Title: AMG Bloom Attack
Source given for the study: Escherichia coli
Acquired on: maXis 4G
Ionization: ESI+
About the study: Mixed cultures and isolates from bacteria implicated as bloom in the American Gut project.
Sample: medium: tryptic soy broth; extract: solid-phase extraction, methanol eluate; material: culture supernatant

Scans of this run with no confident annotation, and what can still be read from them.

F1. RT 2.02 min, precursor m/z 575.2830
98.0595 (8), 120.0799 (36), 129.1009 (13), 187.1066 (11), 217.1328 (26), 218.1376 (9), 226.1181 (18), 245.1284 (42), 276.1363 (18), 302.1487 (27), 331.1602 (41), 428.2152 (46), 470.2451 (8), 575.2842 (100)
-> [M+H]+ of C27H38N6O8; probably NC(=O)CCC(NC(=O)C1CCCN1C(=O)C1CCCN1C(=O)C(N)Cc1ccccc1)C(=O)NC(CO)C(=O)O or a near isomer. Class: Polypeptides.
Possible structures for C27H38N6O8 [M+H]+ (probability): NC(=O)CCC(NC(=O)C1CCCN1C(=O)C1CCCN1C(=O)C(N)Cc1ccccc1)C(=O)NC(CO)C(=O)O: 73%; something else: 27%

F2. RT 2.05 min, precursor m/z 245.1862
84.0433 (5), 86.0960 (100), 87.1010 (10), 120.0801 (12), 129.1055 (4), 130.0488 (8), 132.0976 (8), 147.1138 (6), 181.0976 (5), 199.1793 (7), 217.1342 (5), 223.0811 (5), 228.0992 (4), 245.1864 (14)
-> [M+H]+ of C12H24N2O3; probably H-Ile-Leu-OH, CCC(C)C(N)C(=O)NC(CC(C)C)C(=O)O or a near isomer. Class: Carboxylic acids and derivatives.
Possible structures for C12H24N2O3 [M+H]+ (probability): Leucylleucine, CC(C)CC(N)C(=O)NC(CC(C)C)C(=O)O: 30%; H-Leu-Ile-OH, CCC(C)C(NC(=O)C(N)CC(C)C)C(=O)O: 8%; H-Ile-Leu-OH, CCC(C)C(N)C(=O)NC(CC(C)C)C(=O)O: 6%; Isoleucylisoleucine, CCC(C)C(N)C(=O)NC(C(=O)O)C(C)CC: 4%; something else: 52%

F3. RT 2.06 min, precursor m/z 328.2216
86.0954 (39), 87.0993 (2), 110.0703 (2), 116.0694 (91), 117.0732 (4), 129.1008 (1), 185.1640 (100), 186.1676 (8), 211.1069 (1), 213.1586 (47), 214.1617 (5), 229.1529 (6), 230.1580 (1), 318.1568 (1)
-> Tentatively Ile-Val-Pro, CCC(C)C(N)C(=O)NC(C(=O)N1CCCC1C(=O)O)C(C)C or a related isomer (C16H29N3O4, [M+H]+). Class: Carboxylic acids and derivatives.
Possible structures for C16H29N3O4 [M+H]+ (probability): Val-Leu-Pro, CC(C)CC(NC(=O)C(N)C(C)C)C(=O)N1CCCC1C(=O)O: 29%; Val-Ile-Pro, CCC(C)C(NC(=O)C(N)C(C)C)C(=O)N1CCCC1C(=O)O: 14%; Ile-Val-Pro, CCC(C)C(N)C(=O)NC(C(=O)N1CCCC1C(=O)O)C(C)C: 6%; Leu-Val-Pro, CC(C)CC(N)C(=O)NC(C(=O)N1CCCC1C(=O)O)C(C)C: 5%; something else: 46%

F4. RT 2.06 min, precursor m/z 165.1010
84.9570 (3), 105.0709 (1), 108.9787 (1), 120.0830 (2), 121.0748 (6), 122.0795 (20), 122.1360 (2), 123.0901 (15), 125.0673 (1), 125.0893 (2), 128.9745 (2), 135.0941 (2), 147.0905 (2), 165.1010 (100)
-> Ion formula C9H13N2O+; adduct and structure open. A better scan would help confirm this.

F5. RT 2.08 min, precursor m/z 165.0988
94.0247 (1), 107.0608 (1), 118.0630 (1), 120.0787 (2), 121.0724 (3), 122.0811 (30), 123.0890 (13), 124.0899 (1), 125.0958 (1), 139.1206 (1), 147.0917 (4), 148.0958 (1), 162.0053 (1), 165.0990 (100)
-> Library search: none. Candidate ion formulas, none certain: C4H13N4O3+ 0.24. Losses from the precursor: C2H2O to 123.0890.

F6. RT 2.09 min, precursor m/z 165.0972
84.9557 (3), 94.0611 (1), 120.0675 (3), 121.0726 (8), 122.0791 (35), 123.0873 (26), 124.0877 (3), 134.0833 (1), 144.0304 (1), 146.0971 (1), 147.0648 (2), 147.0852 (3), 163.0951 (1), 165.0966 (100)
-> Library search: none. Candidate ion formulas, none certain: C4H13N4O3+ 0.33. Losses from the precursor: C2H2O to 123.0873.

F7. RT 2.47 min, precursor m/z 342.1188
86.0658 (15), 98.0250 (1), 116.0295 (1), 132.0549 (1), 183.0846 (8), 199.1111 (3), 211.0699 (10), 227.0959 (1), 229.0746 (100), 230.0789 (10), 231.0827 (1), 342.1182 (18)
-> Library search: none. Candidate ion formulas, none certain: C16H24NO3S2+ 0.09.

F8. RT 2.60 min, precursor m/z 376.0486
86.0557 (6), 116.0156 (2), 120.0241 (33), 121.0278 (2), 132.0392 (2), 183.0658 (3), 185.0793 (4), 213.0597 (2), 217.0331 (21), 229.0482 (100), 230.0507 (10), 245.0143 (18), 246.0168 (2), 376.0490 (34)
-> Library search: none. Formula: undetermined.

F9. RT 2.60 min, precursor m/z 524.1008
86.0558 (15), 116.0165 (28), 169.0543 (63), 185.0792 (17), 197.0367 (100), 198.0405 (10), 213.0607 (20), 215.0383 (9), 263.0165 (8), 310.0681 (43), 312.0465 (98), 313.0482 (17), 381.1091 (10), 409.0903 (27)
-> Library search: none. Candidate ion formulas, none certain: C26H22NO9S+ 0.16.

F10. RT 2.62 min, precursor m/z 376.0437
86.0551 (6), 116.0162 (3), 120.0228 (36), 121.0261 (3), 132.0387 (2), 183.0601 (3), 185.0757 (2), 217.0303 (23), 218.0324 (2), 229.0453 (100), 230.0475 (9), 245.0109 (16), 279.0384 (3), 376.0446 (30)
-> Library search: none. Candidate ion formulas, none certain: C12H14N3O9S+ 0.17; C16H14N3O4S2+ 0.11.

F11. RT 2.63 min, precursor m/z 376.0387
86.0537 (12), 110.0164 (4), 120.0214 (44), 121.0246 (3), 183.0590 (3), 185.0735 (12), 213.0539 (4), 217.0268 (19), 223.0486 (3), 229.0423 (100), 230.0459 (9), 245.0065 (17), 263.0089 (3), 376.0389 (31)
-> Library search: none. Candidate ion formulas, none certain: C16H11FN3O5S+ 0.40.

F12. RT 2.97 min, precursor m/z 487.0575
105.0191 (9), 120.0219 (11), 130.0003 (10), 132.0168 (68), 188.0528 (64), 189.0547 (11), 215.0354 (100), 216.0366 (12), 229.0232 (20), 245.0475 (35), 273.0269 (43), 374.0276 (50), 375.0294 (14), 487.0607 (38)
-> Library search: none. Candidate ion formulas, none certain: C23H16N2NaO7S+ 0.09.

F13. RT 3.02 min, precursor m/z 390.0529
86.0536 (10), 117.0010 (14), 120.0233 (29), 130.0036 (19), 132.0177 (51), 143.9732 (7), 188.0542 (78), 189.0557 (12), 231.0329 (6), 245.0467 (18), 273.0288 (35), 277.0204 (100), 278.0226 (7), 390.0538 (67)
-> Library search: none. Candidate ion formulas, none certain: C18H11F3N3O2S+ 0.10.

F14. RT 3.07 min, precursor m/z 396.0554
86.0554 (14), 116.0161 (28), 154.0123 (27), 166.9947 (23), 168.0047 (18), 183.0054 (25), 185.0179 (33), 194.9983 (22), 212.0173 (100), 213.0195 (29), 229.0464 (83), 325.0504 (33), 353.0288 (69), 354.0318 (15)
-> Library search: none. Candidate ion formulas, none certain: C17H13ClF2N3O4+ 0.09.

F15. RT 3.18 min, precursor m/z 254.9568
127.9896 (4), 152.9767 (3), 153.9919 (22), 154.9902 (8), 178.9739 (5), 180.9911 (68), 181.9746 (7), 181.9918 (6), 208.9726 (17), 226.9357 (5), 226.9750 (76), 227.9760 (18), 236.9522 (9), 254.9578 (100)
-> Reads as inorganic or metal-containing ion.

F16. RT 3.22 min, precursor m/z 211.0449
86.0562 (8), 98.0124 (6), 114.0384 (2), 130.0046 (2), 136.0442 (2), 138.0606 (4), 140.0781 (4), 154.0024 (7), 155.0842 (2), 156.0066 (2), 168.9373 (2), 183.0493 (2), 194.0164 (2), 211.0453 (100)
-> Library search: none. Formula: undetermined. Losses from the precursor: NH3 to 194.0164, CO to 183.0493.

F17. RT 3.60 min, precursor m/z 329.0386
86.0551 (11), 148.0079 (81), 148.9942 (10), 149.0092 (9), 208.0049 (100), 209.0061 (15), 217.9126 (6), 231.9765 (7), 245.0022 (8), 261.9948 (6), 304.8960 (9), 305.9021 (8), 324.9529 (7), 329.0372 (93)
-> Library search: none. Candidate ion formulas, none certain: C11H13N4O4S2+ 0.12.

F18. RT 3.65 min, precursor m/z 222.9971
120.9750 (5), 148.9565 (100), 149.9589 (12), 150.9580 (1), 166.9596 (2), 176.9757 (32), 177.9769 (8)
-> Reads as inorganic or metal-containing ion.

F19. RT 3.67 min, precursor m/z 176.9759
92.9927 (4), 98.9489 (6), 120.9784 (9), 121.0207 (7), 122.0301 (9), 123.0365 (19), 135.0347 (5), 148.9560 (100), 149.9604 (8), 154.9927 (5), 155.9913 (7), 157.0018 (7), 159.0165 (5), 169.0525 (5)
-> Reads as inorganic or metal-containing ion.

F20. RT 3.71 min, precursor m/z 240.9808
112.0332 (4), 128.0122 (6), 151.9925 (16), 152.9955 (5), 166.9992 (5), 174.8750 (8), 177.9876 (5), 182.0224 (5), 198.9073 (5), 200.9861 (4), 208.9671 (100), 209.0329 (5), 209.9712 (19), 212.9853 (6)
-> Reads as inorganic or metal-containing ion.

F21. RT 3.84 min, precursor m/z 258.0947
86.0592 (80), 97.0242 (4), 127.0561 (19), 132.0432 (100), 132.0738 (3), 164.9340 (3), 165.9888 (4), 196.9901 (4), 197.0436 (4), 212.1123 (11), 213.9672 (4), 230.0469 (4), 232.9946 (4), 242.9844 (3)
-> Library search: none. Candidate ion formulas, none certain: C15H16NOS+ 0.45. Fragments with one fitting formula: 86.0592 C4H8NO+.

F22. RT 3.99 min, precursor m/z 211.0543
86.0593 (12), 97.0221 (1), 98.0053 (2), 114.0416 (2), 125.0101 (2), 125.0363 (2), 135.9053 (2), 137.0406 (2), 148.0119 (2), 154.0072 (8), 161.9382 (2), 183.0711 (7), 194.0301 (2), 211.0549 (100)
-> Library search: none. Formula: undetermined. Fragments with one fitting formula: 86.0593 C4H8NO+.

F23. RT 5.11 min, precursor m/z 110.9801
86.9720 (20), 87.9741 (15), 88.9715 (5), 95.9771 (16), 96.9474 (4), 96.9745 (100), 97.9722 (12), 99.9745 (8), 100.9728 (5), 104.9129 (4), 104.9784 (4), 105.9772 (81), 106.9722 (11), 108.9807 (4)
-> Reads as inorganic or metal-containing ion.

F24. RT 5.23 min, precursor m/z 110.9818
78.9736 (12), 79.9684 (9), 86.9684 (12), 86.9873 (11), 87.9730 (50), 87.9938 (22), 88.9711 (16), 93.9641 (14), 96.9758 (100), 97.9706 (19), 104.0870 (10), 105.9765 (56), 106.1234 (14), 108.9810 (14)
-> Reads as inorganic or metal-containing ion.

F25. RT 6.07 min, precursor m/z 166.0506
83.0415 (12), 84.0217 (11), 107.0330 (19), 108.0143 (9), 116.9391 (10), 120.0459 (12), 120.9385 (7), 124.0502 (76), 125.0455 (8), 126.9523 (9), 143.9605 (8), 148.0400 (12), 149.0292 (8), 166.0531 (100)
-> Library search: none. Candidate ion formulas, none certain: C8H8NO3+ 0.94. The first would be C8H7NO3 as [M+H]+. Losses from the precursor: H2O to 148.0400, CH2O2 to 120.0459.

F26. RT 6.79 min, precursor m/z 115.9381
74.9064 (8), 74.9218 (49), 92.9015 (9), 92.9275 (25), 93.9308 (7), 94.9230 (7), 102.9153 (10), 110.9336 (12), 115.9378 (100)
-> Reads as inorganic or metal-containing ion.

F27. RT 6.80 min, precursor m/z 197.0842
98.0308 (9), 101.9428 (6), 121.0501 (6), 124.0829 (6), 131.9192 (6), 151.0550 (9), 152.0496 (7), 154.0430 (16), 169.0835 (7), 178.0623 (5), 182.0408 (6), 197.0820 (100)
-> Tentatively 1-(3-Chlorophenyl)piperazine, Clc1cccc(N2CCNCC2)c1 (C10H13ClN2, [M+H]+).

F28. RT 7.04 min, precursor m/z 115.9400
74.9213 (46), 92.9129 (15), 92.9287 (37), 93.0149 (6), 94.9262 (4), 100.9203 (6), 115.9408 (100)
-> Reads as inorganic or metal-containing ion. A better scan would help confirm this.

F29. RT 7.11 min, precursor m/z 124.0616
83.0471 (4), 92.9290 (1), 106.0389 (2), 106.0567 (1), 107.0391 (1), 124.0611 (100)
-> Best ion formula, uncertain: C3H10NO4+. A better scan would help confirm this.
